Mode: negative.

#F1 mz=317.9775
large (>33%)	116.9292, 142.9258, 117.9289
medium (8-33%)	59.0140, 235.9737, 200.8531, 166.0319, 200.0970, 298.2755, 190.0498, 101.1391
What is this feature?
Reads as inorganic or metal-containing ion. The spectrum may be mixed. Eluted at 11.3 min. Energy setting: 40.

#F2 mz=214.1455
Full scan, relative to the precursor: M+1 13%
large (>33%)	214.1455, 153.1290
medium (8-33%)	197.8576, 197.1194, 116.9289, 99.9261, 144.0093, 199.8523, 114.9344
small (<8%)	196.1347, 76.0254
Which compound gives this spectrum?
Ion C11H20NO3-, likely [M-H]- of C11H21NO3; structure open. Eluted at 9.1 min. Energy setting: 40.

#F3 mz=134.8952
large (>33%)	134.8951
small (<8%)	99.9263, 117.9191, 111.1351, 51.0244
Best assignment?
Reads as inorganic or metal-containing ion. Eluted at 10.2 min. Energy setting: 40.

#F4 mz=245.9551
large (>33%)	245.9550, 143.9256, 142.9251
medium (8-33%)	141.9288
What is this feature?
Reads as inorganic or metal-containing ion. Eluted at 10.6 min. Energy setting: 40.

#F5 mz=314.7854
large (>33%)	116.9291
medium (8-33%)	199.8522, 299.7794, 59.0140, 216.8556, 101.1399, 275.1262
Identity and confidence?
Reads as inorganic or metal-containing ion. Eluted at 10.1 min. Energy setting: 40.

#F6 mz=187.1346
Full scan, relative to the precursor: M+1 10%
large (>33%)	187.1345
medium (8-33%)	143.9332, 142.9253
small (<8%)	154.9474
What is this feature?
Tentative composition C10H19O3-. This scan alone may not settle the call. Eluted at 9.7 min. Energy setting: 40.

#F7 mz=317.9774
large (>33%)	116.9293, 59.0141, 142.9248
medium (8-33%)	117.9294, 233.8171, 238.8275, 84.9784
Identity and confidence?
Reads as inorganic or metal-containing ion. Eluted at 10.6 min. Energy setting: 40.

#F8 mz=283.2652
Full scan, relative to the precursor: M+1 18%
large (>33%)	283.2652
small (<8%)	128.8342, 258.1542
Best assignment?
Tentative composition C18H35O2-. This scan alone may not settle the call. Eluted at 10.7 min. Energy setting: 40.

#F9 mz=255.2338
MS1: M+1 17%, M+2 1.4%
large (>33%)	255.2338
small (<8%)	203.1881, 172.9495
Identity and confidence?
The ion is C16H31O2-. This scan alone may not settle the call. Eluted at 9.9 min. Energy setting: 40.

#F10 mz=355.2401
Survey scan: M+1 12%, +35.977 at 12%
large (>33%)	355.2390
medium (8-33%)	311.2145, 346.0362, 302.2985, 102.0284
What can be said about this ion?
Tentative composition C22H31N2O2-. Eluted at 11.5 min. Energy setting: 40.

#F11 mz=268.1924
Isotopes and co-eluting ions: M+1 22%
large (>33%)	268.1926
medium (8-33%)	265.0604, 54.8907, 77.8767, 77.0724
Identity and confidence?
Tentative composition C15H26NO3-. Much of the strong signal is not assigned to this ion. Eluted at 11.6 min. Energy setting: 40.

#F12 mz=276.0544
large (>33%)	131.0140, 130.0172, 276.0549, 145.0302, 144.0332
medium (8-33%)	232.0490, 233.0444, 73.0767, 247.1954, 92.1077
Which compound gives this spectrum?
Tentative formulas, best first: C13H11ClN3O2- (60% of fragment height). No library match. Eluted at 11.0 min. Energy setting: 40.

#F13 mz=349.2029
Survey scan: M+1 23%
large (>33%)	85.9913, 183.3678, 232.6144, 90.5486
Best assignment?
Tentative composition C20H29O5-. This scan alone may not settle the call. Much of the strong signal is not assigned to this ion. Eluted at 11.0 min. Energy setting: 40.

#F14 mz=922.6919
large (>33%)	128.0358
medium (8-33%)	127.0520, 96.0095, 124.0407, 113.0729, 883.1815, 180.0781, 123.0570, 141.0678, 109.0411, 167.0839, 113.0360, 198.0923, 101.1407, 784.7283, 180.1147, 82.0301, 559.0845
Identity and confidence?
Formula: undetermined. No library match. The spectrum may be mixed. Eluted at 9.6 min. Energy setting: 40.

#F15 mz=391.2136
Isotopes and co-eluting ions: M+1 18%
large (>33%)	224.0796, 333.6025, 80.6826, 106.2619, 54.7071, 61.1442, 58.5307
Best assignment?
Tentative composition C22H31O6-. This scan alone may not settle the call. Much of the strong signal is not assigned to this ion. Eluted at 10.8 min. Energy setting: 40.

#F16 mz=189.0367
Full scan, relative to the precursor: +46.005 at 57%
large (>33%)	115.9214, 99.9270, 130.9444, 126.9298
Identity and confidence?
Reads as inorganic or metal-containing ion. Eluted at 10.8 min. Energy setting: 40.

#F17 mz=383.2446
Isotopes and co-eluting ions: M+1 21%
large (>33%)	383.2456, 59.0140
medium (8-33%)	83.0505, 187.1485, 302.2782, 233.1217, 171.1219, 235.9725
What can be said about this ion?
Tentative composition C21H35O6-. Eluted at 11.5 min. Energy setting: 40.

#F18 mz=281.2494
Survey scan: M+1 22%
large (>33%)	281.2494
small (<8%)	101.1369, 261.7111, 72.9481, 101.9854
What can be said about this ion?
The ion is C18H33O2-. Eluted at 9.3 min. Energy setting: 40.

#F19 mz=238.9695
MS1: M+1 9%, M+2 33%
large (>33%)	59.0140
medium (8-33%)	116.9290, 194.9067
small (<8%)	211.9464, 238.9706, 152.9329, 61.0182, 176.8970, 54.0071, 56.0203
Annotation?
Tentative formulas, best first: C6H7O6S2- (49% of fragment height). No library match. Eluted at 10.1 min. Energy setting: 40.

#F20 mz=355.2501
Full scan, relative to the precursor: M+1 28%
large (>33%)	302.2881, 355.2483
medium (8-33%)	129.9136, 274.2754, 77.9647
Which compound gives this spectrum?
The ion is C20H35O5-. Much of the strong signal is not assigned to this ion. Eluted at 11.4 min. Energy setting: 40.

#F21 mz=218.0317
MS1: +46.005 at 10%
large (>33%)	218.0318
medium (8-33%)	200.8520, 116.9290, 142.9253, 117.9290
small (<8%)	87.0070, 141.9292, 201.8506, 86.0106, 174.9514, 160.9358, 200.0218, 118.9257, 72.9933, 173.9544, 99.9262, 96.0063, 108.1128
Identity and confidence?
Reads as inorganic or metal-containing ion. Eluted at 11.3 min. Energy setting: 40.

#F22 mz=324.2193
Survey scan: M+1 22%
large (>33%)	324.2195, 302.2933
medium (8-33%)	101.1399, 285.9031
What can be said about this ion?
Tentative composition C18H30NO4-. Much of the strong signal is not assigned to this ion. Eluted at 11.1 min. Energy setting: 40.

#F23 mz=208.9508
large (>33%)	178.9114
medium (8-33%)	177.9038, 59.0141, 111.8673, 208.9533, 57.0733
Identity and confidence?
Reads as inorganic or metal-containing ion. The spectrum may be mixed. Eluted at 11.5 min. Energy setting: 40.

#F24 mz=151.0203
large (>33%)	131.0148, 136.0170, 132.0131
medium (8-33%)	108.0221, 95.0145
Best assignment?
Precursor loses HF to 131.0148. Formula: undetermined. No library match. The spectrum may be mixed. Eluted at 9.8 min. Energy setting: 40.

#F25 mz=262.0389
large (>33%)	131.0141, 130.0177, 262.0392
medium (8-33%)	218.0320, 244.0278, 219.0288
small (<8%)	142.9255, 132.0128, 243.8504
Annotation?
Reads as metal adduct ion. Eluted at 11.4 min. Energy setting: 40.

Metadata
Sample origin: Mus musculus
MS platform: Thermo Q Exactive HF hybrid Orbitrap
Material: anterior cingulate cortex
Genotype: Shank3b knockout
Sample: treatment: KO; chromatography: Reversed phase; Thermo Hypersil GOLD aQ (100 x 2.1mm,1.9um); sample source: Anterior Cingulate Cortex
Data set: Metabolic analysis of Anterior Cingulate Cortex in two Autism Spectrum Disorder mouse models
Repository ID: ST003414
